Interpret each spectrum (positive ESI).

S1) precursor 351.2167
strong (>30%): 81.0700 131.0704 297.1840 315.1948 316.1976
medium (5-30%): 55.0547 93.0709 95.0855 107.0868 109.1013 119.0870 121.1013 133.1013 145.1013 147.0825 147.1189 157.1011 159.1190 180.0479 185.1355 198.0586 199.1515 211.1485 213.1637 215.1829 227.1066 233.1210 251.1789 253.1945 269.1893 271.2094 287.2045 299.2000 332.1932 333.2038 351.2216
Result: C20H31O5+; most likely C20H30O5 as [M+H]+. No structure assigned. Confidence 0.85. Elutes at 3.2 min.
Fragment ions: 315.1948 C20H27O3+ loss of 2 H2O | 297.1840 C20H25O2+ loss of 3 H2O | 269.1893 C19H25O+ loss of CH6O4 | 253.1945 C19H25+ loss of CH6O5 | 251.1789 C19H23+ | 213.1637 C16H21+ | 157.1011 C12H13+ | 145.1013 C11H13+ | 133.1013 C10H13+ | 131.0704 C6H11O3+ | 121.1013 C9H13+ | 109.1013 C8H13+ | 95.0855 C7H11+ | 93.0709 C7H9+ | 81.0700 C6H9+ | 55.0547 C4H7+

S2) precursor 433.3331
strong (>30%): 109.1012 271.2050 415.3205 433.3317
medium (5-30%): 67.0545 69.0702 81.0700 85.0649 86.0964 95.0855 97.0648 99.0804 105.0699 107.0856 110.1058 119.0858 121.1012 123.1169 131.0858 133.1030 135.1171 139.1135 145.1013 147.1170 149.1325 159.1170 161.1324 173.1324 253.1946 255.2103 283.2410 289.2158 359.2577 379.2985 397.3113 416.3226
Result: Precursor loses 2 H2O to 397.3113. Fragments with one fitting formula: 173.1324 C13H17+, 161.1324 C12H17+, 159.1170 C12H15+, 149.1325 C11H17+, 147.1170 C11H15+, 145.1013 C11H13+, 135.1171 C10H15+, 131.0858 C10H11+, 123.1169 C9H15+, 121.1012 C9H13+, 119.0858 C9H11+, 109.1012 C8H13+, 107.0856 C8H11+, 105.0699 C8H9+, 95.0855 C7H11+, 86.0964 C5H12N+, 81.0700 C6H9+, 69.0702 C5H9+, 67.0545 C5H7+. Elutes at 3.2 min.

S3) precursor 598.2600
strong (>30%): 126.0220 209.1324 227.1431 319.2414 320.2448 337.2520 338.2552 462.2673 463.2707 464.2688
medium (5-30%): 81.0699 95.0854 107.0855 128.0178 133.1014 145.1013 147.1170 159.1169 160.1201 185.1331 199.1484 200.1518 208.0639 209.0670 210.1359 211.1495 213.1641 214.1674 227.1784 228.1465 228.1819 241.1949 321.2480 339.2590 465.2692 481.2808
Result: C26H46NO10S2+; most likely C26H45NO10S2 as [M+H]+. No structure assigned. What was isolated is the M+2 isotope of that ion. Confidence 0.77. Elutes at 3.2 min.

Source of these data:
Source: Mus musculus
Mass spectrometer: Q Exactive
Study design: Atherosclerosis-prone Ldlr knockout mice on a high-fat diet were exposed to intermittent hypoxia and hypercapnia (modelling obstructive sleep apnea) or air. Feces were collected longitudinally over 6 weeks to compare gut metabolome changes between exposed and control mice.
Run details: time: age 11.5 weeks; method: RPLC positive mode Q Exactive; material: feces; genotype: Ldlr knockout; treatment: air (control); medium: high-fat diet; health: healthy
Dataset: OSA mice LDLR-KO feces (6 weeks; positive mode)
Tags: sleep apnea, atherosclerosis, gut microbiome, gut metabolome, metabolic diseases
